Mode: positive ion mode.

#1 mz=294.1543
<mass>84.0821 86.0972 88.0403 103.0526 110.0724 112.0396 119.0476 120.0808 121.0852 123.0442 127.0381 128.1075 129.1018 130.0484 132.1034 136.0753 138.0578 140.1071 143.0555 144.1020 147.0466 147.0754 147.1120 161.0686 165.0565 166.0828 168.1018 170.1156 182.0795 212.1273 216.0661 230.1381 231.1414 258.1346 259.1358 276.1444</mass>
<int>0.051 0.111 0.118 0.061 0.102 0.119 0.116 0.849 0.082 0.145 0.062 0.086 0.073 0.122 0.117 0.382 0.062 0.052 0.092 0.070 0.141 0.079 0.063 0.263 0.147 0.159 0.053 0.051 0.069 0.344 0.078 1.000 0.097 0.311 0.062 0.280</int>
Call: [M+H]+ of C12H23NO7; a weak lead is CC(C)CC(NC(C=O)C(O)C(O)C(O)CO)C(=O)O or something close to it. (p = 0.54). RT 0.4 min.
Structure candidates for C12H23NO7 [M+H]+, most likely first: 0.38 CC(C)CC(NC(C=O)C(O)C(O)C(O)CO)C(=O)O; 0.05 CCC(C)C(NC(C=O)C(O)C(O)C(O)CO)C(=O)O (in silico); 0.57 other
Annotated peaks: m/z 276.1444 C12H22NO6+ (loss of H2O); m/z 258.1346 C12H20NO5+ (loss of 2 H2O); m/z 230.1381 C11H20NO4+ (loss of CH2O2 + H2O); m/z 212.1273 C11H18NO3+ (loss of CH6O4); m/z 182.0795 C9H12NO3+; m/z 168.1018 C9H14NO2+; m/z 144.1020 C7H14NO2+; m/z 140.1071 C8H14NO+; m/z 136.0753 C8H10NO+; m/z 130.0484 C5H8NO3+; m/z 128.1075 C7H14NO+; m/z 127.0381 C6H7O3+; m/z 123.0442 C7H7O2+; m/z 120.0808 C8H10N+; m/z 119.0476 C8H7O+; m/z 112.0396 C5H6NO2+; m/z 88.0403 C3H6NO2+; m/z 86.0972 C5H12N+; m/z 84.0821 C5H10N+

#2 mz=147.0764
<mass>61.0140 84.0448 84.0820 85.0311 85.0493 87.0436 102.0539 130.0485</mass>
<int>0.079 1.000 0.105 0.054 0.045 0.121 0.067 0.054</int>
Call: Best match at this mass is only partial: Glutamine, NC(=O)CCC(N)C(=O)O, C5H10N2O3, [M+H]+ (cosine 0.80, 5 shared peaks). Tentative formulas, best first: C5H11N2O3+ (50% of fragment height). If right, neutral C5H10N2O3, [M+H]+. Under C5H11N2O3+: peaks explained: 130.0485 C5H8NO3+, 102.0539 C4H8NO2+, 87.0436 C4H7O2+, 84.0448 C4H6NO+. RT 0.3 min.

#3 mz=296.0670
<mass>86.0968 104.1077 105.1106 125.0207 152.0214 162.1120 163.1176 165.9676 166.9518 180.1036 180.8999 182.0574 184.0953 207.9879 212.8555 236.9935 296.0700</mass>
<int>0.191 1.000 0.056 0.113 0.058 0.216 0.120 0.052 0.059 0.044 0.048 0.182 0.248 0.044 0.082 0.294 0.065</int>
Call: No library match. No confident formula. Losses from the precursor: C3H9N to 236.9935. Small ions: 104.1077 C5H14NO+, 86.0968 C5H12N+. RT 0.2 min.

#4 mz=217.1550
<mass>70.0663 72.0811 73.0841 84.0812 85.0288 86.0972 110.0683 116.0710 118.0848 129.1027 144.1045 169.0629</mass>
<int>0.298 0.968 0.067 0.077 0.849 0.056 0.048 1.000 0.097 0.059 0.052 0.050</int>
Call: Ion C10H21N2O3+, likely [M+H]+ of C10H20N2O3; structure open. (p = 0.89). RT 0.5 min.
Structure candidates for C10H20N2O3 [M+H]+, most likely first: 0.21 Valylvaline, CC(C)C(N)C(=O)NC(C(=O)O)C(C)C; 0.03 2-(2-aminopentanoylamino)-3-methylbutanoic acid, CCCC(N)C(=O)NC(C(=O)O)C(C)C; 0.76 other
Annotated peaks: m/z 129.1027 C6H13N2O+ (loss of C4H8O2); m/z 118.0848 C5H12NO2+ (loss of C5H9NO); m/z 116.0710 C5H10NO2+; m/z 86.0972 C5H12N+; m/z 85.0288 C4H5O2+; m/z 84.0812 C5H10N+; m/z 72.0811 C4H10N+; m/z 70.0663 C4H8N+

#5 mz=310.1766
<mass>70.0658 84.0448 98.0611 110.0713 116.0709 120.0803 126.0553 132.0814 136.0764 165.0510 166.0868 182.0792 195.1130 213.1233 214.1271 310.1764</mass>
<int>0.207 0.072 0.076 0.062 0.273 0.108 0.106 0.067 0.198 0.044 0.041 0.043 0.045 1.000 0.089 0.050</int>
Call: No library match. Tentative formulas, best first: C13H29NO5P+ (77% of fragment height). Small ions: 132.0814 C9H10N+, 116.0709 C5H10NO2+, 98.0611 C5H8NO+, 84.0448 C4H6NO+, 70.0658 C4H8N+. RT 0.5 min.

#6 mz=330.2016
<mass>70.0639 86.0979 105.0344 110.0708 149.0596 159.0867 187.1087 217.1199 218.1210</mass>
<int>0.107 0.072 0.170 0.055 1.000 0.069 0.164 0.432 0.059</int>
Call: [M+H]+ of C15H27N3O5; a weak lead is Ile-Pro-Thr, CCC(C)C(N)C(=O)N1CCCC1C(=O)NC(C(=O)O)C(C)O or something close to it. This scan alone may not settle the call. (p = 0.50). RT 1.0 min.
Structure candidates for C15H27N3O5 [M+H]+, most likely first: 0.16 Ile-Pro-Thr, CCC(C)C(N)C(=O)N1CCCC1C(=O)NC(C(=O)O)C(C)O; 0.04 Leu-Pro-Thr, CC(C)CC(N)C(=O)N1CCCC1C(=O)NC(C(=O)O)C(C)O; 0.80 other
Annotated peaks: m/z 217.1199 C9H17N2O4+; m/z 187.1087 C8H15N2O3+; m/z 149.0596 C9H9O2+; m/z 110.0708 C5H8N3+; m/z 105.0344 C7H5O+; m/z 70.0639 C4H8N+

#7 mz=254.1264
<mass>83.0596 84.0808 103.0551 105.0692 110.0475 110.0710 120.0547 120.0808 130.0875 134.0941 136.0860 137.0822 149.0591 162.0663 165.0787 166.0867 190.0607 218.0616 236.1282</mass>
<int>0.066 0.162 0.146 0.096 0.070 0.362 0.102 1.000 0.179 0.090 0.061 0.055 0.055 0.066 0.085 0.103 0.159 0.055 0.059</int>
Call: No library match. Tentative formulas, best first: C15H16N3O+ (67% of fragment height). Small ions: 130.0875 C6H12NO2+, 120.0808 C8H10N+, 103.0551 C8H7+, 84.0808 C5H10N+. RT 0.9 min.

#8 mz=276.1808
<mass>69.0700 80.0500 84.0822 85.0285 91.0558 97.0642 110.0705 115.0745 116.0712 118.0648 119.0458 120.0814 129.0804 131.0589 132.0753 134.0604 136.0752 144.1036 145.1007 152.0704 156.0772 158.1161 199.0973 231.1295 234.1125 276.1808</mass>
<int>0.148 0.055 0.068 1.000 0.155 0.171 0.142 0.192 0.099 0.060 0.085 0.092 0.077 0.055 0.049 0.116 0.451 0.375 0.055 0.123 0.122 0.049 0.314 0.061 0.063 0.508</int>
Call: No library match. No confident formula. Small ions: 120.0814 C8H10N+, 116.0712 C5H10NO2+, 85.0285 C4H5O2+, 80.0500 C5H6N+, 69.0700 C5H9+. RT 0.6 min.

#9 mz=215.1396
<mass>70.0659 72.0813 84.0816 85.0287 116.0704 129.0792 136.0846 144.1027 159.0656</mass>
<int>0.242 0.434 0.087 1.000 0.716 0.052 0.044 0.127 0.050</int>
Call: Ion C10H19N2O3+, likely [M+H]+ of C10H18N2O3; structure open. (p = 0.83). RT 0.4 min.
Annotated peaks: m/z 144.1027 C7H14NO2+ (loss of C3H5NO); m/z 116.0704 C5H10NO2+ (loss of C5H9NO); m/z 85.0287 C4H5O2+; m/z 84.0816 C5H10N+; m/z 72.0813 C4H10N+; m/z 70.0659 C4H8N+

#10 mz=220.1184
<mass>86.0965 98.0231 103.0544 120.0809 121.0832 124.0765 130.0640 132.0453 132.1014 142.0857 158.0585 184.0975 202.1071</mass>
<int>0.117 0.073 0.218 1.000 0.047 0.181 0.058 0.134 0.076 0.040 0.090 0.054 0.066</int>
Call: [M+H]+ of C9H17NO5; a weak lead is pantothenic acid, CC(C)(CO)C(O)C(=O)NCCC(=O)O or something close to it. (p = 0.60). RT 0.6 min.
Structure candidates for C9H17NO5 [M+H]+, most likely first: 0.37 pantothenic acid, CC(C)(CO)C(O)C(=O)NCCC(=O)O; 0.63 other
Annotated peaks: m/z 202.1071 C9H16NO4+ (loss of H2O); m/z 184.0975 C9H14NO3+ (loss of 2 H2O); m/z 142.0857 C7H12NO2+ (loss of C2H6O3); m/z 132.1014 C6H14NO2+ (loss of C3H4O3); m/z 132.0453 C8H6NO+ (loss of CH12O4); m/z 130.0640 C9H8N+ (loss of H10O5); m/z 124.0765 C7H10NO+ (loss of C2H8O4); m/z 120.0809 C8H10N+; m/z 103.0544 C8H7+; m/z 98.0231 C4H4NO2+; m/z 86.0965 C5H12N+

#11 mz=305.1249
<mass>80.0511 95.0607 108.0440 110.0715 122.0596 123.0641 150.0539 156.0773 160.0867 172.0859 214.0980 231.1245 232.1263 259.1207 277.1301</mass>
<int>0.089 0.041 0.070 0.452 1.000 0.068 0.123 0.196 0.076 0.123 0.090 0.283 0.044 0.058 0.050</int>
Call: Ion C14H17N4O4+, likely [M+H]+ of C14H16N4O4; structure open. (p = 0.83). RT 0.7 min.
Structure candidates for C14H16N4O4 [M+H]+, most likely first: 0.14 O=Cc1cccn1CCC(=O)NC(Cc1cnc[nH]1)C(=O)O (in silico); 0.03 CC(=O)c1cccn1CC(=O)NC(Cc1cnc[nH]1)C(=O)O (in silico); 0.83 other
Annotated peaks: m/z 277.1301 C13H17N4O3+ (loss of CO); m/z 259.1207 C13H15N4O2+ (loss of CH2O2); m/z 231.1245 C12H15N4O+ (loss of C2H2O3); m/z 214.0980 C12H12N3O+ (loss of C2H5NO3); m/z 172.0859 C10H10N3+; m/z 160.0867 C9H10N3+; m/z 156.0773 C6H10N3O2+; m/z 150.0539 C8H8NO2+; m/z 122.0596 C7H8NO+; m/z 110.0715 C5H8N3+; m/z 108.0440 C6H6NO+; m/z 95.0607 C5H7N2+

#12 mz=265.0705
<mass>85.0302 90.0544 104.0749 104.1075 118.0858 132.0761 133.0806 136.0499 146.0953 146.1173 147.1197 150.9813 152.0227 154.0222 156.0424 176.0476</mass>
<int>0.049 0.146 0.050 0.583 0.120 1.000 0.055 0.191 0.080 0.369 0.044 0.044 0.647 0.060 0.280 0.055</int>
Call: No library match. No confident formula. Small ions: 118.0858 C5H12NO2+, 104.1075 C5H14NO+, 90.0544 C3H8NO2+. RT 0.2 min.

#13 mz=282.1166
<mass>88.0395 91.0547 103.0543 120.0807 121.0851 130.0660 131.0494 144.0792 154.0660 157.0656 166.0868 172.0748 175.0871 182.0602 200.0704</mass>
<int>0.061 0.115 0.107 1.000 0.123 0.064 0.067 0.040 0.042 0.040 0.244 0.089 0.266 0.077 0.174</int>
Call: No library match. No confident formula. Small ions: 130.0660 C9H8N+, 120.0807 C8H10N+, 103.0543 C8H7+, 91.0547 C7H7+, 88.0395 C3H6NO2+. RT 1.0 min.

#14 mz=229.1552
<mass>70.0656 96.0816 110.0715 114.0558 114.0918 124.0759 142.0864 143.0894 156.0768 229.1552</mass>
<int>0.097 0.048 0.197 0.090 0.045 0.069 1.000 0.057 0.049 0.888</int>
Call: [M]+ of C11H21N2O3, probably Tmap, CC(C(=O)N1CCCC1C(=O)[O-])[N+](C)(C)C. (p = 0.77). RT 0.4 min.
Structure candidates for C11H20N2O3 [M]+, most likely first: 0.77 Tmap, CC(C(=O)N1CCCC1C(=O)[O-])[N+](C)(C)C; 0.23 other
Annotated peaks: m/z 229.1552 C11H21N2O3+ precursor; m/z 142.0864 C7H12NO2+ (loss of C4H9NO); m/z 124.0759 C7H10NO+; m/z 114.0918 C6H12NO+; m/z 114.0558 C5H8NO2+; m/z 96.0816 C6H10N+; m/z 70.0656 C4H8N+ pyrrolinium (proline/pyrrolidine immonium)

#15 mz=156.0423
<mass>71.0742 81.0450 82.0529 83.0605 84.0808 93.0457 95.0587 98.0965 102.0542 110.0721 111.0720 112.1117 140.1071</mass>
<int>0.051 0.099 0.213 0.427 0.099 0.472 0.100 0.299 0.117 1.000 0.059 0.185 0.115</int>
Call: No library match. No confident formula. Small ions: 81.0450 C4H5N2+. RT 0.3 min.

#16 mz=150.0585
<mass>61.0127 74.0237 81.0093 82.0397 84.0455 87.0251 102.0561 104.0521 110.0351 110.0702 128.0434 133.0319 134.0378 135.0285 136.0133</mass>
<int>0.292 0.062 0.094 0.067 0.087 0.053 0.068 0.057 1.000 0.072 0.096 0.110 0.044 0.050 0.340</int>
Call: Ion formula probably C5H12NO2S+. Much of the strong signal is not assigned to this ion. RT 0.3 min.

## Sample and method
Source given for the study: food metagenome
Mass spectrometer: maXis
Study design: A test dataset of diverse food samples (plant, meat, dairy, fish, processed foods) analysed by untargeted LC-MS/MS for a food ontology and metabolomics workshop. Each run is a different food item; no experimental intervention is designed.
Preparation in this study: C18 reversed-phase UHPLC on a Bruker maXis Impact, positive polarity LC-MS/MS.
Method: maXis Impact C18 RP-UHPLC positive mode
Material: boneless chuck roast
Setting: food
Data set: GFOP CMI workshop test data
Tags: CMI workshop
MassIVE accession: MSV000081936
